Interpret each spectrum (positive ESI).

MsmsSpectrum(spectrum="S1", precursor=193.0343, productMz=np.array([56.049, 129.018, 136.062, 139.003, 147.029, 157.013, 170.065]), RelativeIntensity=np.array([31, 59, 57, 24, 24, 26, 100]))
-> Tentatively Citric acid, O=C(O)CC(O)(CC(=O)O)C(=O)O (C6H8O7, [M+H]+). Some main peaks are unassigned, so the spectrum may be mixed.

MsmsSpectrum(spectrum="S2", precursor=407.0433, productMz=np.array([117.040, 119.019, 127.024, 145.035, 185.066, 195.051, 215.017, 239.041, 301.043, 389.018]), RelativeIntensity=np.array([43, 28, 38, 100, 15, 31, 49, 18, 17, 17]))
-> The ion is C12H16NaO14+. This ion alone may not settle the call.

MsmsSpectrum(spectrum="S3", precursor=210.0608, productMz=np.array([129.018, 139.003, 143.072, 147.029, 157.013, 175.024, 193.035, 210.061]), RelativeIntensity=np.array([76, 22, 21, 66, 34, 100, 51, 21]), assignment=["C5H5O4+ loss of CH7NO3", "", "", "C5H7O5+ loss of CH5NO2", "C6H5O5+ loss of 2 H2O + NH3", "C6H7O6+ loss of H2O + NH3", "C6H9O7+ loss of NH3", "precursor"])
-> Likely Citric acid, O=C(O)CC(O)(CC(=O)O)C(=O)O (C6H8O7, [M+NH4]+). Likely class: Carboxylic acids and derivatives. (p = 0.82).
Candidates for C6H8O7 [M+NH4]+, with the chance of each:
  82% Citric acid, O=C(O)CC(O)(CC(=O)O)C(=O)O
  3% Isocitric acid, O=C(O)CC(C(=O)O)C(O)C(=O)O
  15% not listed

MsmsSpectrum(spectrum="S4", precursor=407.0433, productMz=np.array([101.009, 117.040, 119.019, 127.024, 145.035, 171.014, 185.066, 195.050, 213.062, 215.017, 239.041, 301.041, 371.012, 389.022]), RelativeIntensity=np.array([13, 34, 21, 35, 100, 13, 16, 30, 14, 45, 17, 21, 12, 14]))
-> The ion is C12H16NaO14+. This ion alone may not settle the call.

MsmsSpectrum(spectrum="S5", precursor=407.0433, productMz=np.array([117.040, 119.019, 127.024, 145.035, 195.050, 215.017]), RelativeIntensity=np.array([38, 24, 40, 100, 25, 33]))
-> The ion is C12H16NaO14+. This ion alone may not settle the call.

MsmsSpectrum(spectrum="S6", precursor=210.0608, productMz=np.array([129.018, 139.003, 143.072, 147.029, 157.013, 175.024, 193.034, 210.061]), RelativeIntensity=np.array([72, 18, 8, 67, 31, 100, 50, 29]), assignment=["C5H5O4+ loss of CH7NO3", "", "", "C5H7O5+ loss of CH5NO2", "C6H5O5+ loss of 2 H2O + NH3", "C6H7O6+ loss of H2O + NH3", "C6H9O7+ loss of NH3", "precursor"])
-> Likely Citric acid, O=C(O)CC(O)(CC(=O)O)C(=O)O (C6H8O7, [M+NH4]+). Likely class: Carboxylic acids and derivatives. (p = 0.82).
Candidates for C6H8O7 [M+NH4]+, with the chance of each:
  82% Citric acid, O=C(O)CC(O)(CC(=O)O)C(=O)O
  3% Isocitric acid, O=C(O)CC(C(=O)O)C(O)C(=O)O
  15% not listed

MsmsSpectrum(spectrum="S7", precursor=210.0608, productMz=np.array([129.018, 139.002, 143.072, 147.029, 157.013, 175.024, 193.034, 210.061]), RelativeIntensity=np.array([75, 20, 11, 63, 37, 100, 50, 24]), assignment=["C5H5O4+ loss of CH7NO3", "", "", "C5H7O5+ loss of CH5NO2", "C6H5O5+ loss of 2 H2O + NH3", "C6H7O6+ loss of H2O + NH3", "C6H9O7+ loss of NH3", "precursor"])
-> Likely Citric acid, O=C(O)CC(O)(CC(=O)O)C(=O)O (C6H8O7, [M+NH4]+). Likely class: Carboxylic acids and derivatives. (p = 0.82).
Candidates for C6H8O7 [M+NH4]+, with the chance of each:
  82% Citric acid, O=C(O)CC(O)(CC(=O)O)C(=O)O
  3% Isocitric acid, O=C(O)CC(C(=O)O)C(O)C(=O)O
  15% not listed

MsmsSpectrum(spectrum="S8", precursor=210.0608, productMz=np.array([91.891, 129.018, 130.068, 137.057, 139.003, 143.072, 147.029, 157.013, 175.024, 193.034, 210.061]), RelativeIntensity=np.array([2, 70, 3, 2, 24, 3, 57, 37, 100, 50, 28]), assignment=["", "C5H5O4+ loss of CH7NO3", "", "", "", "", "C5H7O5+ loss of CH5NO2", "C6H5O5+ loss of 2 H2O + NH3", "C6H7O6+ loss of H2O + NH3", "C6H9O7+ loss of NH3", "precursor"])
-> Likely Citric acid, O=C(O)CC(O)(CC(=O)O)C(=O)O (C6H8O7, [M+NH4]+). (p = 0.82).
Candidates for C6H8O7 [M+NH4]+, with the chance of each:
  82% Citric acid, O=C(O)CC(O)(CC(=O)O)C(=O)O
  3% Isocitric acid, O=C(O)CC(C(=O)O)C(O)C(=O)O
  15% not listed
